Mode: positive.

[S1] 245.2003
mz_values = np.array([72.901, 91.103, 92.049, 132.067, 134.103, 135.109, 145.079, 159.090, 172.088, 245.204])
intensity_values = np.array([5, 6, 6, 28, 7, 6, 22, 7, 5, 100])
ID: Composition C16H25N2+; not identified further. This scan alone may not settle the call. Observed at 299 s.

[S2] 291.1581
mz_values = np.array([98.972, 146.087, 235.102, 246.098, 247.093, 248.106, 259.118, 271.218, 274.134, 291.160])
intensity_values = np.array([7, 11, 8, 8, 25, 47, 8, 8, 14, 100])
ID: Mass differences fit NH3 to 274.134. Tentative formulas, best first: C12H24ClN4O2+ (52% of fragment height). Observed at 302 s.

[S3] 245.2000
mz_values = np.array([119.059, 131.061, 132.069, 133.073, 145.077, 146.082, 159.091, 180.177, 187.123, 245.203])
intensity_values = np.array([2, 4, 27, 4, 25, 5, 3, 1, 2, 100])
annotation = ["C7H7N2+ (loss of C9H18)", "C8H7N2+ (loss of C8H18)", "", "", "C9H9N2+ (loss of C7H16)", "", "C10H11N2+ (loss of C6H14)", "", "C12H15N2+ (loss of C4H10)", "C16H25N2+ precursor"]
ID: Tentatively 2-nonyl-1H-benzimidazole, CCCCCCCCCc1nc2ccccc2[nH]1 (C16H24N2, [M+H]+). Likely class: Benzimidazoles. Observed at 303 s.
Structure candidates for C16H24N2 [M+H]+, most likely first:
- 2-nonyl-1H-benzimidazole, CCCCCCCCCc1nc2ccccc2[nH]1 (0.67)
- other (0.33)

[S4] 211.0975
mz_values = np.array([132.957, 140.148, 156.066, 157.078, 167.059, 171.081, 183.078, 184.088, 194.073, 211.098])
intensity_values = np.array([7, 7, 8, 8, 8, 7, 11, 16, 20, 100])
annotation = ["", "", "", "C10H9N2+ (loss of C2H2N2)", "C11H7N2+ (loss of CH4N2)", "", "", "C11H10N3+ (loss of HCN)", "C12H8N3+ (loss of NH3)", "C12H11N4+ precursor"]
ID: Ion C12H11N4+, likely [M+H]+ of C12H10N4; structure open. Observed at 303 s.
Structure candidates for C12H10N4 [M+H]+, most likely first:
- 2,3-Phenazinediamine, Nc1cc2nc3ccccc3nc2cc1N (0.17)
- other (0.83)

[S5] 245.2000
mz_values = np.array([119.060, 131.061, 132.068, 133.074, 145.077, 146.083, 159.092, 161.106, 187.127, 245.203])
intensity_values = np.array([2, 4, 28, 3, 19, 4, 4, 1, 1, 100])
annotation = ["C7H7N2+ (loss of C9H18)", "C8H7N2+ (loss of C8H18)", "", "", "C9H9N2+ (loss of C7H16)", "", "C10H11N2+ (loss of C6H14)", "", "", "C16H25N2+ precursor"]
ID: Tentatively 2-nonyl-1H-benzimidazole, CCCCCCCCCc1nc2ccccc2[nH]1 (C16H24N2, [M+H]+). Likely class: Benzimidazoles. Observed at 304 s.
Structure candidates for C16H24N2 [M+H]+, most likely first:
- 2-nonyl-1H-benzimidazole, CCCCCCCCCc1nc2ccccc2[nH]1 (0.67)
- other (0.33)

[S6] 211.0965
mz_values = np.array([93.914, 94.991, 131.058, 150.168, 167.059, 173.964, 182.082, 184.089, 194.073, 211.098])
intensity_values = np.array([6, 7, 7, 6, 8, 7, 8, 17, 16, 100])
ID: Ion formula probably C12H11N4+. Observed at 304 s.

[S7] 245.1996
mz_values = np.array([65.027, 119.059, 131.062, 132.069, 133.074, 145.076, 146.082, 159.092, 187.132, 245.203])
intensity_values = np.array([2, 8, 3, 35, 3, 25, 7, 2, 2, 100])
annotation = ["", "C7H7N2+ (loss of C9H18)", "C8H7N2+ (loss of C8H18)", "", "", "C9H9N2+ (loss of C7H16)", "", "C10H11N2+ (loss of C6H14)", "", "C16H25N2+ precursor"]
ID: Tentatively 2-nonyl-1H-benzimidazole, CCCCCCCCCc1nc2ccccc2[nH]1 (C16H24N2, [M+H]+). Likely class: Benzimidazoles. Observed at 305 s.
Structure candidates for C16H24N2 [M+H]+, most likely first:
- 2-nonyl-1H-benzimidazole, CCCCCCCCCc1nc2ccccc2[nH]1 (0.65)
- other (0.35)

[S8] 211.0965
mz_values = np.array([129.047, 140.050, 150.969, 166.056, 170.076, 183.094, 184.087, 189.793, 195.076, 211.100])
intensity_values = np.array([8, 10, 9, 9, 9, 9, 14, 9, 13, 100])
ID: Ion formula probably C12H11N4+. This scan alone may not settle the call. Observed at 305 s.

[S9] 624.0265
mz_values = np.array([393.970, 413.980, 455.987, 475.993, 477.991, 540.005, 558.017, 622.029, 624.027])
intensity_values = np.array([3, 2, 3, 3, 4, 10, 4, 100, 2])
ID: Likely inorganic or metal-containing ion. This scan alone may not settle the call. Observed at 307 s.

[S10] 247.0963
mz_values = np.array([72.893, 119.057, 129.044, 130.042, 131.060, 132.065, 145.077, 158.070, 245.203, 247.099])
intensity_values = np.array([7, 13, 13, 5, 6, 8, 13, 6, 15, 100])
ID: Ion formula probably C15H11N4+. This scan alone may not settle the call. Observed at 310 s.

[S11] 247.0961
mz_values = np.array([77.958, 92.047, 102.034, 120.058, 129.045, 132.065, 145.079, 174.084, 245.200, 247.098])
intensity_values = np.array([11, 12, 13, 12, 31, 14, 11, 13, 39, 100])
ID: Ion formula probably C15H11N4+. This scan alone may not settle the call. Observed at 311 s.

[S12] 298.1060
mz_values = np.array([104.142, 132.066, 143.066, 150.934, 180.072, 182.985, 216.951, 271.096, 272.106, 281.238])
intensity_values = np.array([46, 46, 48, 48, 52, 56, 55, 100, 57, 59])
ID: Mass differences fit HCN to 271.096. Observed at 315 s.

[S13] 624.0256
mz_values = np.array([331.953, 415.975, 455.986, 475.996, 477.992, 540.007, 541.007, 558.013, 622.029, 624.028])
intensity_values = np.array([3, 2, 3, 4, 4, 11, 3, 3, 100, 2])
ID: Likely inorganic or metal-containing ion. This scan alone may not settle the call. Observed at 315 s.

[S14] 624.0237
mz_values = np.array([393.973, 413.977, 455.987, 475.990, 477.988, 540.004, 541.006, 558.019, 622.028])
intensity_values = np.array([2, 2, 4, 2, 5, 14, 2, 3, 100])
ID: Likely inorganic or metal-containing ion. This scan alone may not settle the call. Observed at 317 s.

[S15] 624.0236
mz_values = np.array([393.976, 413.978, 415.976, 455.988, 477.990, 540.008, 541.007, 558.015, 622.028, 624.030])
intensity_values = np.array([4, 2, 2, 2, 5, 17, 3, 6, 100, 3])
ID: Likely inorganic or metal-containing ion. This scan alone may not settle the call. Observed at 320 s.

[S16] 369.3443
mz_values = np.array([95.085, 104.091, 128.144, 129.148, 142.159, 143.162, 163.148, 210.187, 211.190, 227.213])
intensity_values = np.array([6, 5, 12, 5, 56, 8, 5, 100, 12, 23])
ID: Fragments with one fitting formula: 142.159 C9H20N+, 128.144 C8H18N+. Tentative formulas, best first: C22H45N2O2+ (57% of fragment height). Observed at 322 s.

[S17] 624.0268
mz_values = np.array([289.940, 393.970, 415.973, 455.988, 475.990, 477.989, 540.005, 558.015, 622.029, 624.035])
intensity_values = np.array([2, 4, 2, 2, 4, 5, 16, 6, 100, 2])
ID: Likely inorganic or metal-containing ion. This scan alone may not settle the call. Observed at 323 s.

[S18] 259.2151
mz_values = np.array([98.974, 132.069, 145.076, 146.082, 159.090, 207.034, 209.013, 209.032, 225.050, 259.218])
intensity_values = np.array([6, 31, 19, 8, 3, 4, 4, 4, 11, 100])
annotation = ["", "", "C9H9N2+ (loss of C8H18)", "", "C10H11N2+ (loss of C7H16)", "", "", "", "", "C17H27N2+ precursor"]
ID: Ion formula probably C17H27N2+. This scan alone may not settle the call. Observed at 325 s.
Structure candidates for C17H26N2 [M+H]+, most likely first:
- 2-decyl-1H-benzimidazole, CCCCCCCCCCc1nc2ccccc2[nH]1 (0.24)
- other (0.76)

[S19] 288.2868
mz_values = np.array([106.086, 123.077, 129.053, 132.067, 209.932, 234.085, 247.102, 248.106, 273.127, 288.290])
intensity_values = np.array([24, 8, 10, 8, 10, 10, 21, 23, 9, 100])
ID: Ion formula probably C17H38NO2+. This scan alone may not settle the call. Observed at 326 s.

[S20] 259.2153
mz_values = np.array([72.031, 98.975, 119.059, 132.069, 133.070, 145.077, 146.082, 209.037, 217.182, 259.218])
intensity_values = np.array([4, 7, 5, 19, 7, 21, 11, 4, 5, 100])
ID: Ion formula probably C17H27N2+. This scan alone may not settle the call. Observed at 327 s.

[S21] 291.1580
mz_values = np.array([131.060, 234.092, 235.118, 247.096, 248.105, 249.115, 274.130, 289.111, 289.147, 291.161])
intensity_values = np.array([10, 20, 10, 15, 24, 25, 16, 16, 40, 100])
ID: Mass differences fit C3H6 to 249.115. Tentative formulas, best first: C18H19N4+ (43% of fragment height). If right, neutral C18H18N4, [M+H]+. Assuming C18H19N4+: fragments: 249.115 C15H13N4+, 247.096 C15H11N4+, 131.060 C8H7N2+. Observed at 328 s.

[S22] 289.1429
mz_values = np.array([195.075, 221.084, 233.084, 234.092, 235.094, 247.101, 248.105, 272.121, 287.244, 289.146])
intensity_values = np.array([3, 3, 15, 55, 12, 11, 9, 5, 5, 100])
annotation = ["", "C13H9N4+ (loss of C5H8)", "C14H9N4+ (loss of C4H8)", "", "", "", "", "C18H14N3+ (loss of NH3)", "", "C18H17N4+ precursor"]
ID: Ion C18H17N4+, likely [M+H]+ of C18H16N4; structure open. Observed at 331 s.

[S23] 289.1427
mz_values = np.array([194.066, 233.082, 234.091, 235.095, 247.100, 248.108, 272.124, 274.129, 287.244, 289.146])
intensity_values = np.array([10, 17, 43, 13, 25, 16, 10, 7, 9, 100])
annotation = ["", "C14H9N4+ (loss of C4H8)", "", "", "C15H11N4+ (loss of C3H6)", "", "", "", "", "C18H17N4+ precursor"]
ID: Ion C18H17N4+, likely [M+H]+ of C18H16N4; structure open. This scan alone may not settle the call. Observed at 332 s.

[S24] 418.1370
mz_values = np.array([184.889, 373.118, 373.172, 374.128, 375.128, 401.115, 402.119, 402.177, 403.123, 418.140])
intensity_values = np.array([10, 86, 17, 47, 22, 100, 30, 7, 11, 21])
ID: Mass differences fit NH3 to 401.115, CH3NO to 373.118. Observed at 343 s.

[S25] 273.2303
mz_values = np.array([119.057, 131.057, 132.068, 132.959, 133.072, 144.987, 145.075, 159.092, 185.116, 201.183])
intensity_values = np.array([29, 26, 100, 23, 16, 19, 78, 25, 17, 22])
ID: Ion formula probably C18H29N2+. This scan alone may not settle the call. Observed at 345 s.

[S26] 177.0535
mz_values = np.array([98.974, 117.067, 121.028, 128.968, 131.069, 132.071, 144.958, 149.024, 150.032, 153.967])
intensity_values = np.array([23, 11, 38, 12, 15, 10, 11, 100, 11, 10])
annotation = ["", "", "C7H5O2+ (loss of C3H4O)", "", "", "", "", "C8H5O3+ (loss of C2H4)", "", ""]
ID: Ion formula probably C10H9O3+. Observed at 346 s.

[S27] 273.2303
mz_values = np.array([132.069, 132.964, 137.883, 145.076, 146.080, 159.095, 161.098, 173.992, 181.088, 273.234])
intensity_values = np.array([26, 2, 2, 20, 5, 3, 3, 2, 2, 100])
annotation = ["", "", "", "C9H9N2+ (loss of C9H20)", "", "", "", "", "", "C18H29N2+ precursor"]
ID: Ion formula probably C18H29N2+. This scan alone may not settle the call. Observed at 347 s.
Structure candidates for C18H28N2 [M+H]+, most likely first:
- 2-undecyl-1H-benzimidazole, CCCCCCCCCCCc1nc2ccccc2[nH]1 (0.32)
- other (0.68)

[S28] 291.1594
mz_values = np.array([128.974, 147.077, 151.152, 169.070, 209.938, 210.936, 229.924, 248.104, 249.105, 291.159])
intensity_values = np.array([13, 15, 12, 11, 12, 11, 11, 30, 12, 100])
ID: No annotation. Observed at 354 s.

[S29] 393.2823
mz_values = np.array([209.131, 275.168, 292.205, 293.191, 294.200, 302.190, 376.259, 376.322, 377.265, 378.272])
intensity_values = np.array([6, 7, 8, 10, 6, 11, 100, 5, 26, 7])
annotation = ["", "", "C16H26N3O2+ (loss of C5H11NO)", "", "C19H24N3+ (loss of C2H13NO3)", "", "C21H34N3O3+ (loss of NH3)", "", "", ""]
ID: Tentatively CC(C)(C)C(=O)Nc1cc(NC(=O)C(C)(C)C)cc(NC(=O)C(C)(C)C)c1 (C21H33N3O3, [M+NH4]+). Likely class: Benzene and substituted derivatives. Observed at 368 s.
Structure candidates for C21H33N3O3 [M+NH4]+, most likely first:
- CC(C)(C)C(=O)Nc1cc(NC(=O)C(C)(C)C)cc(NC(=O)C(C)(C)C)c1 (0.60)
- N-[3,5-bis(2-methylbutanoylamino)phenyl]-2-methylbutanamide, CCC(C)C(=O)Nc1cc(NC(=O)C(C)CC)cc(NC(=O)C(C)CC)c1 (0.05)
- other (0.35)

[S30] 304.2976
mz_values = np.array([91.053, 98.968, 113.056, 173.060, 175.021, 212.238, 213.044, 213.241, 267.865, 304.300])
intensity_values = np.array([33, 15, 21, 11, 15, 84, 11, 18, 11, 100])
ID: [M]+ of C21H38N; a weak lead is Benzododecinium, CCCCCCCCCCCC[N+](C)(C)Cc1ccccc1 or something close to it. Observed at 380 s.

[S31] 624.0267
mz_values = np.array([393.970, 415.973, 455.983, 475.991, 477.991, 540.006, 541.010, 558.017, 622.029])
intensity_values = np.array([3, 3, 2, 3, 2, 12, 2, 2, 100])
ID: Likely inorganic or metal-containing ion. This scan alone may not settle the call. Observed at 389 s.

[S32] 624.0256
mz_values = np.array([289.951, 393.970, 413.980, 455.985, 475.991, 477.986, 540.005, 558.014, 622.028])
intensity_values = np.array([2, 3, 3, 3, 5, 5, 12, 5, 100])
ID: Likely inorganic or metal-containing ion. This scan alone may not settle the call. Observed at 391 s.

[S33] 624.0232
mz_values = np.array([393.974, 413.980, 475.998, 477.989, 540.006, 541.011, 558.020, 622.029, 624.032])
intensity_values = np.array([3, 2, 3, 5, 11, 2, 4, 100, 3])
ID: Likely inorganic or metal-containing ion. This scan alone may not settle the call. Observed at 396 s.

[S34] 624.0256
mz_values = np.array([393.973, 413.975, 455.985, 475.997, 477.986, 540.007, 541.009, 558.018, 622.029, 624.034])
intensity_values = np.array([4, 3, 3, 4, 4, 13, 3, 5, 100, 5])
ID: Likely inorganic or metal-containing ion. This scan alone may not settle the call. Observed at 403 s.

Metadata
Instrument: impact
Run details: material: sea surface water; extract: carbon solid-phase filter; method: injection 20 uL
Dataset: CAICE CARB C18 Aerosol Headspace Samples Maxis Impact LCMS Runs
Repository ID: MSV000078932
